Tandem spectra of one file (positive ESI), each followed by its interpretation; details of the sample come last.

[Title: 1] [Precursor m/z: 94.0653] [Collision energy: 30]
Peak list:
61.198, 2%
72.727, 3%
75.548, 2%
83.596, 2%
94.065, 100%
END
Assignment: Tentative composition C6H8N+. This ion alone may not settle the call. Observed at 51 s.

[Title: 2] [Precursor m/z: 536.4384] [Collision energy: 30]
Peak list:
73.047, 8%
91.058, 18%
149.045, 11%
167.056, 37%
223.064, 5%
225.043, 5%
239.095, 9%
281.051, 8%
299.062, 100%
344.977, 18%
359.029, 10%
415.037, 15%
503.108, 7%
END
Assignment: Likely siloxane background ion. (p = 0.95) The spectrum may be mixed. Observed at 52 s.

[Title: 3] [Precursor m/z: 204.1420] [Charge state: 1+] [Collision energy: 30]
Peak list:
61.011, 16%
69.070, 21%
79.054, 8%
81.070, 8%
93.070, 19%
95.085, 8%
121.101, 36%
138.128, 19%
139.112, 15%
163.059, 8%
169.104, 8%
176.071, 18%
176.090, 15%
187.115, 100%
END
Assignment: Tentatively 9-methylsulfanylnonanamide, CSCCCCCCCCC(N)=O (C10H21NOS, [M+H]+). (p = 0.63). Observed at 64 s.
Peak assignments: m/z 61.011 C2H5S+ (loss of C8H17NO) | m/z 69.070 C5H9+ (loss of C5H13NOS) | m/z 79.054 C6H7+ (loss of C4H15NOS) | m/z 81.070 C6H9+ (loss of C4H13NOS) | m/z 93.070 C7H9+ (loss of C3H13NOS) | m/z 95.085 C7H11+ (loss of C3H11NOS) | m/z 121.101 C9H13+ (loss of CH9NOS) | m/z 138.128 C9H16N+ (loss of CH6OS) | m/z 139.112 C9H15O+ (loss of CH7NS) | m/z 169.104 C10H17S+ (loss of H2O + NH3) | m/z 187.115 C10H19OS+ (loss of NH3)
Ranked candidates for C10H21NOS [M+H]+: 0.63 9-methylsulfanylnonanamide, CSCCCCCCCCC(N)=O | 0.37 other

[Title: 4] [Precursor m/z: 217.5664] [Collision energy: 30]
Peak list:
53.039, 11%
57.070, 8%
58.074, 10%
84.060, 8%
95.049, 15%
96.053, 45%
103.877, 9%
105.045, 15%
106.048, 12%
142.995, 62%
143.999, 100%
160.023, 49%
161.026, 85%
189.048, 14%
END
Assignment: No formula scored well. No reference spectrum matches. Observed at 75 s.

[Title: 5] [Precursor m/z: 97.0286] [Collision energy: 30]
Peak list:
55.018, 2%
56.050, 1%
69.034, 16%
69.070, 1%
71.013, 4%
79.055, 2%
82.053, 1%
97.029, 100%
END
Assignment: Likely formula C5H4O2 ([M+H]+, ion C5H5O2+). (p = 0.86). Observed at 130 s.
Peak assignments: m/z 55.018 C3H3O+ (loss of C2H2O) | m/z 69.034 C4H5O+ (loss of CO) | m/z 71.013 C3H3O2+ (loss of C2H2) | m/z 97.029 C5H5O2+ (precursor)
Ranked candidates for C5H4O2 [M+H]+: 0.07 4-Pyrone, O=c1ccocc1 | 0.05 2,5-dioxabicyclo[4.1.0]hepta-1(6),3-diene, C1=COC2=C(C2)O1 | 0.88 other

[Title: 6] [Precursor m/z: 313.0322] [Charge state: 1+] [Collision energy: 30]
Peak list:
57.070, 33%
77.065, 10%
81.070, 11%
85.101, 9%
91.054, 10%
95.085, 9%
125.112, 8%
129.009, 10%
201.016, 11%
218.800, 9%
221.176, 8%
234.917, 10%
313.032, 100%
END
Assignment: Likely formula C11H14O8 ([M+K]+, ion C11H14KO8+). This ion alone may not settle the call. (p = 0.83). Observed at 151 s.
Peak assignments: m/z 57.070 C4H9+ | m/z 81.070 C6H9+ | m/z 91.054 C7H7+ | m/z 95.085 C7H11+ | m/z 201.016 C6H10KO5+ (loss of C5H4O3) | m/z 313.032 C11H14KO8+ (precursor)

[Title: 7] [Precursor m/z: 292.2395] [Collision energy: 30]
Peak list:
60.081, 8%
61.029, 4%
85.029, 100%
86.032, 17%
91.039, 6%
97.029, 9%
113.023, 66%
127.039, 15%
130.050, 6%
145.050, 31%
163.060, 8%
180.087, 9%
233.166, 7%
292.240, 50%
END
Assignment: Low-mass fragments fit 91.039 C3H7O3+, 85.029 C4H5O2+, 60.081 C3H10N+. No formula scored well. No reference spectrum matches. The spectrum may be mixed. Observed at 171 s.

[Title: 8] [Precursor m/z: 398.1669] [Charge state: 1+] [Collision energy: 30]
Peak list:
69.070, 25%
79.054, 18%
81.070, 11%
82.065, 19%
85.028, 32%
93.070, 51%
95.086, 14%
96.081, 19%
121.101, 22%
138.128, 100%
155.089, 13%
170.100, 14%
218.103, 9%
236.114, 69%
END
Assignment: [M+H]+ of C16H31NO6S2; a weak lead is 8-methylthiooctylglucosinolate, CSCCCCCCCCC(=NO)SC1OC(CO)C(O)C(O)C1O or something close to it. (p = 0.63). Observed at 301 s.
Peak assignments: m/z 69.070 C5H9+ | m/z 79.054 C6H7+ | m/z 81.070 C6H9+ | m/z 82.065 C5H8N+ | m/z 85.028 C4H5O2+ | m/z 93.070 C7H9+ | m/z 95.086 C7H11+ | m/z 96.081 C6H10N+ | m/z 121.101 C9H13+ | m/z 138.128 C9H16N+ | m/z 155.089 C9H15S+ | m/z 170.100 C9H16NS+ | m/z 218.103 C10H20NS2+ (loss of C6H12O6) | m/z 236.114 C10H22NOS2+ (loss of C6H10O5)
Ranked candidates for C16H31NO6S2 [M+H]+: 0.32 8-methylthiooctylglucosinolate, CSCCCCCCCCC(=NO)SC1OC(CO)C(O)C(O)C1O | 0.68 other

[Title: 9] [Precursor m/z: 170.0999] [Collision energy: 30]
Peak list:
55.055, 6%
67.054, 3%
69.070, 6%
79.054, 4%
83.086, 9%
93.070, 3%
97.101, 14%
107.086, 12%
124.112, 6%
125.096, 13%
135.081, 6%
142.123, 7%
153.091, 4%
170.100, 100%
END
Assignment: Likely formula C9H15NS ([M+H]+, ion C9H16NS+). (p = 0.77). Observed at 302 s.
Peak assignments: m/z 55.055 C4H7+ (loss of C5H9NS) | m/z 67.054 C5H7+ (loss of C4H9NS) | m/z 69.070 C5H9+ (loss of C4H7NS) | m/z 79.054 C6H7+ (loss of C3H9NS) | m/z 83.086 C6H11+ (loss of C3H5NS) | m/z 93.070 C7H9+ (loss of C2H7NS) | m/z 97.101 C7H13+ (loss of C2H3NS) | m/z 107.086 C8H11+ (loss of CH5NS) | m/z 124.112 C8H14N+ (loss of CH2S) | m/z 170.100 C9H16NS+ (precursor)

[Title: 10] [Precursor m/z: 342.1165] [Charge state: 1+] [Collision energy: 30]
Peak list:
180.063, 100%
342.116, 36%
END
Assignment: Tentative composition C13H21NNaO8+. (p = 0.67). Observed at 304 s.
Peak assignments: m/z 180.063 C7H11NNaO3+ (loss of C6H10O5) | m/z 342.116 C13H21NNaO8+ (precursor)

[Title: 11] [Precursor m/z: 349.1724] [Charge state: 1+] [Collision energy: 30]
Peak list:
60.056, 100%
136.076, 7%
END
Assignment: Low-mass fragments fit 136.076 C8H10NO+. Candidate ion formulas, none certain: C13H25N4O7+ 0.18. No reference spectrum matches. Observed at 371 s.

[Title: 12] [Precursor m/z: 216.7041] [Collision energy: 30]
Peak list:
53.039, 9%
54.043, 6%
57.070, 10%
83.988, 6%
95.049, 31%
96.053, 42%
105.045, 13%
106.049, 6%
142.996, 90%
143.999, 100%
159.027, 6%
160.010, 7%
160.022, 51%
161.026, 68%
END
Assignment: No formula scored well. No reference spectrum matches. Observed at 375 s.

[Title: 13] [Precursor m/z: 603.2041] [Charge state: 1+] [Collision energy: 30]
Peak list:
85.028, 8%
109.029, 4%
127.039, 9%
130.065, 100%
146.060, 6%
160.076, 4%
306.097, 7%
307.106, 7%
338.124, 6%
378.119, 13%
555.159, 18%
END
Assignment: Likely formula C25H31NO15 ([M+NH4]+, ion C25H35N2O15+). (p = 0.76). Observed at 405 s.
Peak assignments: m/z 85.028 C4H5O2+ | m/z 109.029 C6H5O2+ | m/z 127.039 C6H7O3+ | m/z 130.065 C9H8N+ | m/z 146.060 C9H8NO+ | m/z 160.076 C10H10NO+ | m/z 306.097 C15H16NO6+ | m/z 338.124 C16H20NO7+ | m/z 378.119 C18H20NO8+ | m/z 555.159 C24H29NO14+•

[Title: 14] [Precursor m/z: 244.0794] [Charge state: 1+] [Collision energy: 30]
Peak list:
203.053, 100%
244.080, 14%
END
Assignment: Tentative composition C8H15NNaO6+. (p = 0.60). Observed at 460 s.
Peak assignments: m/z 203.053 C6H12NaO6+ (loss of C2H3N) | m/z 244.080 C8H15NNaO6+ (precursor)

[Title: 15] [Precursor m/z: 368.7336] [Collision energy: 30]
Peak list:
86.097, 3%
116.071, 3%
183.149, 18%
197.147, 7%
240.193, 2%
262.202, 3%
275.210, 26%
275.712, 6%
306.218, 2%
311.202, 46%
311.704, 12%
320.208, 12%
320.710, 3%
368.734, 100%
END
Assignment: Low-mass fragments fit 116.071 C5H10NO2+, 86.097 C5H12N+. No formula scored well. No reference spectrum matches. Observed at 522 s.

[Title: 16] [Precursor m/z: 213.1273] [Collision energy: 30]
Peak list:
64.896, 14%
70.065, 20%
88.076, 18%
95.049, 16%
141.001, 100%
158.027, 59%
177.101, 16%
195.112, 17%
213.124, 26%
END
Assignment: No formula scored well. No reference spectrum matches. Observed at 531 s.

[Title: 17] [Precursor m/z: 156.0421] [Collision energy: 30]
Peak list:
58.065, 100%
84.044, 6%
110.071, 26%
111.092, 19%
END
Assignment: Tentative composition C3H11NO4P+. This spectrum alone may not be enough to confirm it. (p = 0.80). Observed at 540 s.
Peak assignments: m/z 58.065 C3H8N+ (loss of H3PO4)
Ranked candidates for C3H10NO4P [M+H]+: 0.29 N-Methylethanolamine phosphate, CNCCOP(=O)(O)O | 0.71 other

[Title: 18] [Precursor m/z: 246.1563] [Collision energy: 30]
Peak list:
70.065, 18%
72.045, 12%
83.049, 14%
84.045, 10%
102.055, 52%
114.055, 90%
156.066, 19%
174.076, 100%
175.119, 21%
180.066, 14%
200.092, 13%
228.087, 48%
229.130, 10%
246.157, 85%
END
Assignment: Likely formula C9H19N5O3 ([M+H]+, ion C9H20N5O3+). This scan alone may not settle the call. (p = 0.93). Observed at 575 s.
Peak assignments: m/z 70.065 C4H8N+ (loss of C5H12N4O3) | m/z 72.045 C3H6NO+ (loss of C6H14N4O2) | m/z 83.049 C5H7O+ (loss of C4H13N5O2) | m/z 84.045 C4H6NO+ (loss of C5H14N4O2) | m/z 102.055 C4H8NO2+ (loss of C5H12N4O) | m/z 114.055 C5H8NO2+ (loss of C4H12N4O) | m/z 156.066 C7H10NO3+ (loss of C2H10N4) | m/z 175.119 C6H15N4O2+ (loss of C3H5NO) | m/z 229.130 C9H17N4O3+ (loss of NH3) | m/z 246.157 C9H20N5O3+ (precursor)
Ranked candidates for C9H19N5O3 [M+H]+: 0.36 alanylarginine, CC(N)C(=O)NC(CCCN=C(N)N)C(=O)O | 0.03 Arginylalanine, CC(NC(=O)C(N)CCCNC(=N)N)C(=O)O | 0.61 other

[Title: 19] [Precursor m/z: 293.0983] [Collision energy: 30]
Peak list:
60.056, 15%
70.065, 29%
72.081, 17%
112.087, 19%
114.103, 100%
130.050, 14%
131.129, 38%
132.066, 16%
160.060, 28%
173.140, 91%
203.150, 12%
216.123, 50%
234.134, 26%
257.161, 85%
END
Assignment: Ion formula C10H17N2O8+; adduct and structure open. This scan alone may not settle the call. The spectrum may be mixed. Observed at 583 s.

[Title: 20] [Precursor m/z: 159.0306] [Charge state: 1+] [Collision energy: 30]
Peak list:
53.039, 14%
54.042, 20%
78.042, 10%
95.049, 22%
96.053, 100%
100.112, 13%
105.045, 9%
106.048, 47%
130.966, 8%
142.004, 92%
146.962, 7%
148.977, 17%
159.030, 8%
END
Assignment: Losses from the precursor: NH3 to 142.004. Low-mass fragments fit 95.049 C6H7O+, 53.039 C4H5+. No formula scored well. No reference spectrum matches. Observed at 808 s.

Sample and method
Sample origin: Arabidopsis thaliana
Mass spectrometer: Thermo Q Exactive HF hybrid Orbitrap
Run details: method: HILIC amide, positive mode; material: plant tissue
Study: Arabidopsis Nit1 knockout metabolomics
